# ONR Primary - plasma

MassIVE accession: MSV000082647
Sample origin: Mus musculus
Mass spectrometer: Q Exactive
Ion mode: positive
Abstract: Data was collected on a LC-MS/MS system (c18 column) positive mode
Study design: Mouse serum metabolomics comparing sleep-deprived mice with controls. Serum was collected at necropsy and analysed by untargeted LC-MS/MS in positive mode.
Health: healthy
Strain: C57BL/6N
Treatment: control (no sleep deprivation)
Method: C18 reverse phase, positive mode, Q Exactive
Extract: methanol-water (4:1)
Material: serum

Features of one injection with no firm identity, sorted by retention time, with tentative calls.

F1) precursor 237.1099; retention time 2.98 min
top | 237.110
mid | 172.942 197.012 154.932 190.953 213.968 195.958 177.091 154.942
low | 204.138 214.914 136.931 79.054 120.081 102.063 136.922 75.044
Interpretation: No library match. Formula: undetermined. Low-mass fragments fit 120.081 C8H10N+, 79.054 C6H7+, 75.044 C3H7O2+.

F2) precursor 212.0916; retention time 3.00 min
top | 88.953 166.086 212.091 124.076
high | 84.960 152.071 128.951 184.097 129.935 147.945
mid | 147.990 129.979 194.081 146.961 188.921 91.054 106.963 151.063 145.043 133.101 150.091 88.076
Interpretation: Ion formula C10H14NO4+; adduct and structure open. A better scan would help confirm this.

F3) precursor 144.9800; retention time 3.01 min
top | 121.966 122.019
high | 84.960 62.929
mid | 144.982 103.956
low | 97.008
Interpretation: Reads as inorganic or metal-containing ion. Estimated probability 0.80.
